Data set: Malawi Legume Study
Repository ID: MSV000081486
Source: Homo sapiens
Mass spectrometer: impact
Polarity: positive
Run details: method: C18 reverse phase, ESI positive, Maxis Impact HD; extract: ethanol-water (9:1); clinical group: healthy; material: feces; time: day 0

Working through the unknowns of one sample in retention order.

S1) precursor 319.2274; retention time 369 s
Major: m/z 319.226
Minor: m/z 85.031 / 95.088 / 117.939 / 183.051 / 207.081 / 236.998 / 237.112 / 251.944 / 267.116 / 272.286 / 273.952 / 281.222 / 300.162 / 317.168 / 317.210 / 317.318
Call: Best ion formula, uncertain: C20H31O3+. This scan alone may not settle the call.

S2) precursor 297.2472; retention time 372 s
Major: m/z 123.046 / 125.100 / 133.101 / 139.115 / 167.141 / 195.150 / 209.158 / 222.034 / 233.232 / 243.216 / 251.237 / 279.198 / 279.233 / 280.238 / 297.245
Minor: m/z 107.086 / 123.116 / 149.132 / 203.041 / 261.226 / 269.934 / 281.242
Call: Mass differences fit 3 H2O to 243.216, CH2O2 + H2O to 233.232.

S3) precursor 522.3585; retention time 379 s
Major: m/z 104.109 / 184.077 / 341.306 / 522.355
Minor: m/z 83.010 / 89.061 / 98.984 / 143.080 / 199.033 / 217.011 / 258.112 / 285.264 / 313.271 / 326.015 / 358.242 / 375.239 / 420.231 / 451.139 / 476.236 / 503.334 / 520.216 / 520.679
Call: Best ion formula, uncertain: C26H53NO7P+. Likely class: Glycerophospholipids.
Peak formulas, by exact mass: m/z 522.355 C26H53NO7P+ (precursor) | m/z 341.306 C21H41O3+ | m/z 313.271 C19H37O3+ | m/z 184.077 C12H10NO+ | m/z 98.984 H4O4P+

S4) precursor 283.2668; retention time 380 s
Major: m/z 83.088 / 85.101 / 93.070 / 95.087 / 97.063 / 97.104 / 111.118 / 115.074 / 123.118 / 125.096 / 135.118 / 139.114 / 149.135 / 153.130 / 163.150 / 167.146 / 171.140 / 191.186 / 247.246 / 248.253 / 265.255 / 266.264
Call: Mass differences fit H2O to 265.255, 2 H2O to 247.246.

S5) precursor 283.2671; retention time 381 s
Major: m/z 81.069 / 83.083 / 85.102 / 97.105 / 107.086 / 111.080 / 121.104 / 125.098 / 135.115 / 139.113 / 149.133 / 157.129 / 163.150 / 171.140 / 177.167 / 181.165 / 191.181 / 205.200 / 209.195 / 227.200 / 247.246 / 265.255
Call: Mass differences fit 2 H2O to 247.246.

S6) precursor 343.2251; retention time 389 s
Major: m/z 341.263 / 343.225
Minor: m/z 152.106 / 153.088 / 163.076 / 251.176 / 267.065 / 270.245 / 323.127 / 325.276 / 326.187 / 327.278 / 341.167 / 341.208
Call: Best ion formula, uncertain: C20H32NaO3+. This scan alone may not settle the call.

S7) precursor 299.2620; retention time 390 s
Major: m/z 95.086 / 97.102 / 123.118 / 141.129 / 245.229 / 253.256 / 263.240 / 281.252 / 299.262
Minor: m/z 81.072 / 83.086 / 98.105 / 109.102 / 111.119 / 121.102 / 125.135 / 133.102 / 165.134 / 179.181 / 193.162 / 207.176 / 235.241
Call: Mass differences fit H2O to 281.252, 2 H2O to 263.240, CH2O2 to 253.256, 3 H2O to 245.229. By mass alone: 97.102 C7H13+, 95.086 C7H11+, 83.086 C6H11+.

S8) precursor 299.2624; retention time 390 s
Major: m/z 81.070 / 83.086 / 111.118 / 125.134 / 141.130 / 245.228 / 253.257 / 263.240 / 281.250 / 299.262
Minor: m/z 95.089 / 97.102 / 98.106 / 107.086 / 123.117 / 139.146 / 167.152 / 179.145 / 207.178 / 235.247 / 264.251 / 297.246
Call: Mass differences fit H2O to 281.250, 2 H2O to 263.240, CH2O2 to 253.257, CH2O2 + H2O to 235.247. By mass alone: 97.102 C7H13+, 83.086 C6H11+, 81.070 C6H9+.

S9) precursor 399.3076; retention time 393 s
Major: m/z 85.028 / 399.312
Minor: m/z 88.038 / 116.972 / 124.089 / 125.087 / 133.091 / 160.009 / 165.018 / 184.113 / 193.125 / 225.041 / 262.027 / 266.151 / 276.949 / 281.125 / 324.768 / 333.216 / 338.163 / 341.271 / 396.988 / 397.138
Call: By mass alone: 88.038 C3H6NO2+, 85.028 C4H5O2+.

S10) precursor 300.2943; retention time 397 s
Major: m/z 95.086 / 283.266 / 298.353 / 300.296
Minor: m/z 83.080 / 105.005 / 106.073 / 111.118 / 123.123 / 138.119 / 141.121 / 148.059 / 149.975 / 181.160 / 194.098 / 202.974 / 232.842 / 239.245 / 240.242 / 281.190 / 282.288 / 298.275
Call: By mass alone: 95.086 C7H11+.

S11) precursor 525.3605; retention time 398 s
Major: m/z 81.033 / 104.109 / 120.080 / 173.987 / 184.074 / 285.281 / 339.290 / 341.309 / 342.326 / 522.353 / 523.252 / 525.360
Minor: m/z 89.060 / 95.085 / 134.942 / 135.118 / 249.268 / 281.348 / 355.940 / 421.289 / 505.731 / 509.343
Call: By mass alone: 95.085 C7H11+, 89.060 C4H9O2+. Often a marker: 89.060 (polyethylene glycol unit); isomers are possible.

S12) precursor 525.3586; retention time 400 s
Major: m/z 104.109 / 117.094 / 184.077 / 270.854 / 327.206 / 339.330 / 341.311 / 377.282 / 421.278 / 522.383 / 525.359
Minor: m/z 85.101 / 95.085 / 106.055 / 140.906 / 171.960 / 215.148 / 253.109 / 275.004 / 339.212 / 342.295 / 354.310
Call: By mass alone: 95.085 C7H11+, 85.101 C6H13+.

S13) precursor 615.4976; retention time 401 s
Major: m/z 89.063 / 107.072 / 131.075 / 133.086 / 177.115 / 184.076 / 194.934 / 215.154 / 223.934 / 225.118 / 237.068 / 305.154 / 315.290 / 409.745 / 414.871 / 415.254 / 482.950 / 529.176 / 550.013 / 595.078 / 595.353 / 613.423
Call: Best ion formula, uncertain: C37H68NaO5+. The call may need more than this one scan. Some main peaks are unassigned, so the spectrum may be mixed.

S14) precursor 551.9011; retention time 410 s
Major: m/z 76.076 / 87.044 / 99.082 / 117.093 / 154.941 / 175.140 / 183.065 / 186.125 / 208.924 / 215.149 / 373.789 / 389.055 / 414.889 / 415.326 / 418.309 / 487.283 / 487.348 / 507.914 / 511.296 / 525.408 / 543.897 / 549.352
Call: Mass differences fit CO2 to 507.914. By mass alone: 87.044 C4H7O2+, 76.076 C3H10NO+.

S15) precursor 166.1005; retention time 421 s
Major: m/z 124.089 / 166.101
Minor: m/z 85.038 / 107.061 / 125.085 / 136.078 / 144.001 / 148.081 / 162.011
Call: Mass differences fit C2H2O to 124.089.

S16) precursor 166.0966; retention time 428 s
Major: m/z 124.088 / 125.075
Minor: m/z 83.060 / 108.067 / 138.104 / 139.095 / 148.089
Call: Ranked ion formulas (unconfirmed): C8H12N3O+, score 0.67. Top candidate: [M+H]+ of C8H11N3O. Assuming C8H12N3O+: fragment formulas: 138.104 C7H12N3+, 124.088 C6H10N3+, 83.060 C4H7N2+.

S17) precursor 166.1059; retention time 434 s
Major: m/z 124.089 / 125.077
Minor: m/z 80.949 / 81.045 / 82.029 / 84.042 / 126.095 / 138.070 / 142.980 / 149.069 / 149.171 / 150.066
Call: Unknown.

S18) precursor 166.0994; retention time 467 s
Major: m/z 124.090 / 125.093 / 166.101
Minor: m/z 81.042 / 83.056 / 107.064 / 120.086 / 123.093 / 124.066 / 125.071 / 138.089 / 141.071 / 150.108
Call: Mass differences fit C2H2O to 124.090. Ranked ion formulas (unconfirmed): C6H17NO2P+, score 0.11.

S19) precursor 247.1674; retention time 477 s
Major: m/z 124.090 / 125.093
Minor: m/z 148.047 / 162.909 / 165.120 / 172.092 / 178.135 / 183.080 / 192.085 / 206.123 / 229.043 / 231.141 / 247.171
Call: Best ion formula, uncertain: C16H23O2+. This scan alone may not settle the call.

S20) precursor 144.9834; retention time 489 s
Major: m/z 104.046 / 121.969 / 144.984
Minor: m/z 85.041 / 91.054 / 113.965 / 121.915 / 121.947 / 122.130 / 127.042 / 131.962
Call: Best ion formula, uncertain: C5H2N2NaS+. This scan alone may not settle the call. Some main peaks are unassigned, so the spectrum may be mixed.

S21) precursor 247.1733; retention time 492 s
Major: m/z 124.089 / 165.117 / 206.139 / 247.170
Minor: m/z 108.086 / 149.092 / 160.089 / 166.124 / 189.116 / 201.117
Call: Possibly a dimer of the ion at 124.089. Ranked ion formulas (unconfirmed): C13H27O2S+, score 0.11.

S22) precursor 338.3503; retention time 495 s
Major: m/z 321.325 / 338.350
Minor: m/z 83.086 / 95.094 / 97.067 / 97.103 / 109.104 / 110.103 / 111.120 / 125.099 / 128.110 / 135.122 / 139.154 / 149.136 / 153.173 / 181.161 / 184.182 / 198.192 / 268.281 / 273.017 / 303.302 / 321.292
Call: Mass differences fit NH3 to 321.325. By mass alone: 83.086 C6H11+.
